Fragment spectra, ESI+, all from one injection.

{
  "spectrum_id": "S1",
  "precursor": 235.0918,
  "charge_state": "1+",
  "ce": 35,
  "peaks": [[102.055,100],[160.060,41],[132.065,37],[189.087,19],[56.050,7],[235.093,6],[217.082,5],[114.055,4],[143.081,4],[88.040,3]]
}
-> Likely Ethylenediaminetriacetic acid, O=C(O)CNCCN(CC(=O)O)CC(=O)O (C8H14N2O6, [M+H]+). Estimated probability 0.71. Elutes at 432 s.
Peak assignments: 56.050 = C3H6N+ (C5H9NO6 lost) | 102.055 = C4H8NO2+ from *CCNCC(=O)O | 114.055 = C5H8NO2+ (C3H7NO4 lost) | 132.065 = C5H10NO3+ (C3H5NO3 lost) | 160.060 = C6H10NO4+ from *CCN(CC(=O)O)CC(=O)O | 189.087 = C7H13N2O4+ (CH2O2 lost) | 217.082 = C8H13N2O5+ (H2O lost) | 235.093 = C8H15N2O6+ (precursor)
Chance of each structure for C8H14N2O6 [M+H]+: 71% Ethylenediaminetriacetic acid, O=C(O)CNCCN(CC(=O)O)CC(=O)O | 29% something else

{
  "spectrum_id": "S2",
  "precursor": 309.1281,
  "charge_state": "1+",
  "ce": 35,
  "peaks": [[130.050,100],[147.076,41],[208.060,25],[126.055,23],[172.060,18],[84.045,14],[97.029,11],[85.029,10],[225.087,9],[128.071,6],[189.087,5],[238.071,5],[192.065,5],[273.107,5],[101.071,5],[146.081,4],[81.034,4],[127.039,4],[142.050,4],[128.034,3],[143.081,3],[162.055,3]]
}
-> Mass differences fit C6H10O5 to 147.076. By mass alone: 147.076 C5H11N2O3+, 130.050 C5H8NO3+, 85.029 C4H5O2+, 84.045 C4H6NO+. No confident formula. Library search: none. Elutes at 434 s.

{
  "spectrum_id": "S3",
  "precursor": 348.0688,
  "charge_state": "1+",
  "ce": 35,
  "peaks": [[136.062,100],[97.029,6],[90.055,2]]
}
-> Likely adenosine 5'-monophosphate, Nc1ncnc2c1ncn2C1OC(COP(=O)(O)O)C(O)C1O (C10H14N5O7P, [M+H]+). Estimated probability 0.78. Elutes at 437 s.
Peak assignments: 97.029 = C5H5O2+
Chance of each structure for C10H14N5O7P [M+H]+: 78% adenosine 5'-monophosphate, Nc1ncnc2c1ncn2C1OC(COP(=O)(O)O)C(O)C1O | 4% 2'-Adenylic acid, Nc1ncnc2c1ncn2C1OC(CO)C(O)C1OP(=O)(O)O | 18% something else

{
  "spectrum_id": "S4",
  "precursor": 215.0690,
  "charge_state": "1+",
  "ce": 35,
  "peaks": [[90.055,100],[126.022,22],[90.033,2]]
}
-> By mass alone: 90.055 C3H8NO2+. Ranked ion formulas (unconfirmed): C5H15N2O5S+ (score 0.16, explains 86%). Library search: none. Elutes at 438 s.

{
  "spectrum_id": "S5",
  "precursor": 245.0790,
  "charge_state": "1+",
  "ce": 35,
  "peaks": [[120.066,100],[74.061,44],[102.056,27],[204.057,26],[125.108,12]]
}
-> By mass alone: 125.108 C7H13N2+, 120.066 C4H10NO3+, 102.056 C4H8NO2+, 74.061 C3H8NO+. No confident formula. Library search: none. Elutes at 441 s.

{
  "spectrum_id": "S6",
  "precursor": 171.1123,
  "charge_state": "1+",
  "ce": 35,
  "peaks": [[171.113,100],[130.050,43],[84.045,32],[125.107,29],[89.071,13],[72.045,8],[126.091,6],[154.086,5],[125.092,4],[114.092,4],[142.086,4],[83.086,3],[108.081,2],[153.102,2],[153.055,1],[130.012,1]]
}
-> C8H15N2O2+; most likely C8H14N2O2 as [M+H]+. No structure assigned. Class: Carboxylic acids and derivatives. Estimated probability 0.93. Elutes at 444 s.
Peak assignments: 72.045 = C3H6NO+ (C5H9NO lost) | 83.086 = C6H11+ (C2H4N2O2 lost) | 84.045 = C4H6NO+ (C4H9NO lost) | 89.071 = C3H9N2O+ (C5H6O lost) | 108.081 = C7H10N+ (CH5NO2 lost) | 114.092 = C6H12NO+ (C2H3NO lost) | 125.107 = C7H13N2+ (CH2O2 lost) | 126.091 = C7H12NO+ (CH3NO lost) | 142.086 = C7H12NO2+ (CH3N lost) | 153.102 = C8H13N2O+ (H2O lost) | 154.086 = C8H12NO2+ (NH3 lost) | 171.113 = C8H15N2O2+ (precursor)
Chance of each structure for C8H14N2O2 [M+H]+: 6% 2-(2-cyanoethylamino)-3-methylbutanoic acid, CC(C)C(NCCC#N)C(=O)O | 6% CC1=NCCCCC(C(=O)O)N1 | 88% something else

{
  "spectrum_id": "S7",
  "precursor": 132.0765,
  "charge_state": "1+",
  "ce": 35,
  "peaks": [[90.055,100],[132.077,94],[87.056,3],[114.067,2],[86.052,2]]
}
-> Likely Creatine, CN(CC(=O)O)C(=N)N (C4H9N3O2, [M+H]+). Estimated probability 0.85. Elutes at 447 s.
Peak assignments: 90.055 = C3H8NO2+ (CH2N2 lost) | 132.077 = C4H10N3O2+ (precursor)
Chance of each structure for C4H9N3O2 [M+H]+: 85% Creatine, CN(CC(=O)O)C(=N)N | 15% something else

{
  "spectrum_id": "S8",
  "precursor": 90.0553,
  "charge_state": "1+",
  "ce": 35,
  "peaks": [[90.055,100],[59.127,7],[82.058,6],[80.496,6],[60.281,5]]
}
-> The ion is C3H8NO2+. This scan alone may not settle the call. Elutes at 450 s.

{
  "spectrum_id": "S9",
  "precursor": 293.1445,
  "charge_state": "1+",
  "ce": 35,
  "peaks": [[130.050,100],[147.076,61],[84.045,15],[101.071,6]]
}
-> The ion at 147.076 would be the monomer if this is a proton-bound dimer. By mass alone: 147.076 C5H11N2O3+, 130.050 C5H8NO3+, 101.071 C4H9N2O+, 84.045 C4H6NO+. No confident formula. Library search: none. Elutes at 450 s.

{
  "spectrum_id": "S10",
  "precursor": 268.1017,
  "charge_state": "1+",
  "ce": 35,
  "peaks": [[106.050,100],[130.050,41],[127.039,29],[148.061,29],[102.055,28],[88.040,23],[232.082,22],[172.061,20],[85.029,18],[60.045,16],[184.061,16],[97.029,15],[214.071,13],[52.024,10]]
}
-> Mass differences fit 2 H2O to 232.082, 3 H2O to 214.071, C6H10O5 to 106.050, C6H12O6 to 88.040. By mass alone: 130.050 C5H8NO3+, 106.050 C3H8NO3+, 102.055 C4H8NO2+, 88.040 C3H6NO2+, 85.029 C4H5O2+, 60.045 C2H6NO+. No confident formula. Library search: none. Elutes at 456 s.

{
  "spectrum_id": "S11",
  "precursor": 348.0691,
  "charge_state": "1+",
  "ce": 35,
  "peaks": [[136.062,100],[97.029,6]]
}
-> Likely adenosine 5'-monophosphate, Nc1ncnc2c1ncn2C1OC(COP(=O)(O)O)C(O)C1O (C10H14N5O7P, [M+H]+). Class: Purine nucleotides. Estimated probability 0.78. Elutes at 459 s.
Peak assignments: 97.029 = C5H5O2+ | 136.062 = C5H6N5+ protonated adenine
Chance of each structure for C10H14N5O7P [M+H]+: 78% adenosine 5'-monophosphate, Nc1ncnc2c1ncn2C1OC(COP(=O)(O)O)C(O)C1O | 4% 2'-Adenylic acid, Nc1ncnc2c1ncn2C1OC(CO)C(O)C1OP(=O)(O)O | 18% something else

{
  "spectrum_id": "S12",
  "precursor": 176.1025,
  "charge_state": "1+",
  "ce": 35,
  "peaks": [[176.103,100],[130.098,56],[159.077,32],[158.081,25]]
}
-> C6H14N3O3+; most likely C6H13N3O3 as [M+H]+. No structure assigned. Estimated probability 0.77. Elutes at 462 s.
Peak assignments: 130.098 = C5H12N3O+ (CH2O2 lost) | 159.077 = C6H11N2O3+ (NH3 lost) | 176.103 = C6H14N3O3+ (precursor)
Chance of each structure for C6H13N3O3 [M+H]+: 27% Citrulline, NC(=O)NCCCC(N)C(=O)O | 4% 4-amino-2-(2-aminoethylamino)-4-oxobutanoic acid, NCCNC(CC(N)=O)C(=O)O | 3% 2-[[amino-(hydroxyamino)methylidene]amino]pentanoic acid, CCCC(N=C(N)NO)C(=O)O | 66% something else

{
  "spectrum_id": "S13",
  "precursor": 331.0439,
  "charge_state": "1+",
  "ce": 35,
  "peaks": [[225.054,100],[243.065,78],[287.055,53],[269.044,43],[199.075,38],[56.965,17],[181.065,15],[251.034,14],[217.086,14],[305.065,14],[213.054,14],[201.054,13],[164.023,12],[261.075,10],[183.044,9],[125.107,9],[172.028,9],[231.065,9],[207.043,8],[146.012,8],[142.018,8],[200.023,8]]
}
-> Mass differences fit CO2 to 287.055. By mass alone: 125.107 C7H13N2+. Ranked ion formulas (unconfirmed): C10H12N4O7P+ (score 0.10, explains 80%). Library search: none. Elutes at 465 s.

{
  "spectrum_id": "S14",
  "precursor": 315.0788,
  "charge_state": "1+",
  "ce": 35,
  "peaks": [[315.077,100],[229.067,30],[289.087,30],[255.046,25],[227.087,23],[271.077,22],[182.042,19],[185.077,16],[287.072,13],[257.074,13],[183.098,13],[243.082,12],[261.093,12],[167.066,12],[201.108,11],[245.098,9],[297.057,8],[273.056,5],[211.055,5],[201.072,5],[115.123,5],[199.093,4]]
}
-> No confident formula. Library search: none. The spectrum may be mixed. Elutes at 465 s.

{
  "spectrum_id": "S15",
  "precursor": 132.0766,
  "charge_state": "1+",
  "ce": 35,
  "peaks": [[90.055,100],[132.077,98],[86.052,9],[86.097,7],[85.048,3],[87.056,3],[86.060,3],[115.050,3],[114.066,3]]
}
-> [M+H]+ of C4H9N3O2; best candidate, uncertain: Creatine, CN(CC(=O)O)C(=N)N. Class: Carboxylic acids and derivatives. Estimated probability 0.68. Elutes at 468 s.
Peak assignments: 90.055 = C3H8NO2+ (CH2N2 lost) | 132.077 = C4H10N3O2+ (precursor)
Chance of each structure for C4H9N3O2 [M+H]+: 68% Creatine, CN(CC(=O)O)C(=N)N | 32% something else

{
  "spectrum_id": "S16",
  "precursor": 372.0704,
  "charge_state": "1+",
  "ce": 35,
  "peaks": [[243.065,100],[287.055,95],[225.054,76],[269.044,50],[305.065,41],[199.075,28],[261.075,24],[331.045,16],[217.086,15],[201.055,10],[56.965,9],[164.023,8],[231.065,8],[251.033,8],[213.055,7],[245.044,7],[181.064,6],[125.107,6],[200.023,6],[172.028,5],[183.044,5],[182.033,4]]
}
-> Probably not a sample metabolite as such: calcium adduct ion, CaC12H18N3O8+. Estimated probability 0.75. Elutes at 468 s.

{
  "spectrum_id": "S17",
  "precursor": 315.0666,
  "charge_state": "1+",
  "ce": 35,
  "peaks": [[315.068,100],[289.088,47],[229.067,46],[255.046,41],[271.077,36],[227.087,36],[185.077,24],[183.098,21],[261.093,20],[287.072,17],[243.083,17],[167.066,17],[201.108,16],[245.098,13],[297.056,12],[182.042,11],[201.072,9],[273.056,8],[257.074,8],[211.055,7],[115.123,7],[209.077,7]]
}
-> Mass differences fit CO to 287.072, CO2 to 271.077, C2H4O2 to 255.046, C3H2O3 to 229.067. No confident formula. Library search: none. Elutes at 468 s.

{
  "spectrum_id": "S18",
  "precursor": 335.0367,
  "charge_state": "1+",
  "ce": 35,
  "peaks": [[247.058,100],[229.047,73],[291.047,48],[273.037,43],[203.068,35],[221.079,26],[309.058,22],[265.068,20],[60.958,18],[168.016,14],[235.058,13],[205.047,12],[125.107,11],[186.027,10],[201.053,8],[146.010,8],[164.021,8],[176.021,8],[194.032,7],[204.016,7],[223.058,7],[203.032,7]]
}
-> Mass differences fit CO2 to 291.047. By mass alone: 125.107 C7H13N2+. No confident formula. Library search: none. Elutes at 471 s.

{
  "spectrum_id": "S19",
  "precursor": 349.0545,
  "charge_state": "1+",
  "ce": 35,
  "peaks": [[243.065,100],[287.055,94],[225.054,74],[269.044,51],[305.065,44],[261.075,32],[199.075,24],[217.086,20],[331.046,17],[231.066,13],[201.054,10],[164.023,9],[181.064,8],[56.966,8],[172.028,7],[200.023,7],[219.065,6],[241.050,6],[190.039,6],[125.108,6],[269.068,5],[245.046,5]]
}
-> Mass differences fit H2O to 331.046, CO2 to 305.065. By mass alone: 125.108 C7H13N2+. Ranked ion formulas (unconfirmed): C10H14N4O8P+ (score 0.37, explains 97%); C8H19N2O9P2+ (score 0.09, explains 97%). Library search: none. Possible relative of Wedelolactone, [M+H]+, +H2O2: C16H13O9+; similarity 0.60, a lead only. Elutes at 473 s.

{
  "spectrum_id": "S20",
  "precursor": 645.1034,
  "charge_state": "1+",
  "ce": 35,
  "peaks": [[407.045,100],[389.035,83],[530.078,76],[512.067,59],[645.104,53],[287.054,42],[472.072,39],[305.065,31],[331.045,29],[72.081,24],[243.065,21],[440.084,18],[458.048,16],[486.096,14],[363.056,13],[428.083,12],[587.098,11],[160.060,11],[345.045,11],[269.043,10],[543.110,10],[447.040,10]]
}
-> By mass alone: 72.081 C4H10N+. No confident formula. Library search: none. Elutes at 473 s.

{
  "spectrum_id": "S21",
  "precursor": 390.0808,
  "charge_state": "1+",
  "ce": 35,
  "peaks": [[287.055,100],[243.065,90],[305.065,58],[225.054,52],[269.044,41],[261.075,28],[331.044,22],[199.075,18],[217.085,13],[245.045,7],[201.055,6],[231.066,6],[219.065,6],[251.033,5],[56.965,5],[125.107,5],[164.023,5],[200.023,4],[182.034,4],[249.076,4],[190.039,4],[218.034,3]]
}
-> Ranked ion formulas (unconfirmed): C18H16NO9+ (score 0.70, explains 87%). Assuming C18H16NO9+: main product ions: 331.044 C16H11O8+, 305.065 C15H13O7+, 287.055 C15H11O6+, 269.044 C15H9O5+, 261.075 C14H13O5+, 245.045 C13H9O5+, 243.065 C14H11O4+, 231.066 C13H11O4+, 225.054 C14H9O3+, 219.065 C12H11O4+, 217.085 C13H13O3+, 201.055 C12H9O3+, 199.075 C13H11O2+. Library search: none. Elutes at 476 s.

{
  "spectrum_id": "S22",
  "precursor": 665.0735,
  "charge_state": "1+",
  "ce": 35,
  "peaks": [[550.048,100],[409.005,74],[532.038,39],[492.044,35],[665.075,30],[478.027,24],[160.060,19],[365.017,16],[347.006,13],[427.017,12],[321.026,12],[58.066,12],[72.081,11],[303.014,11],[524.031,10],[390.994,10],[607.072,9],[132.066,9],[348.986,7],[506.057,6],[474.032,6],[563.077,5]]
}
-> By mass alone: 132.066 C5H10NO3+, 72.081 C4H10N+, 58.066 C3H8N+. No confident formula. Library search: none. Elutes at 477 s.

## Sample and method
Sample origin: Mus musculus
Acquired on: Thermo Q Exactive Orbitrap
Study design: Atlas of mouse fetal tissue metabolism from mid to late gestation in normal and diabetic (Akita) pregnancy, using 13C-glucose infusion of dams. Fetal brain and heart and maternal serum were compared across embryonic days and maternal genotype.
Genotype: wild type dam
Treatment: 13C-glucose infusion of dam for 3 hours
Material: maternal serum
Health: normal pregnancy (euglycemic)
Time: embryonic day 10
Title: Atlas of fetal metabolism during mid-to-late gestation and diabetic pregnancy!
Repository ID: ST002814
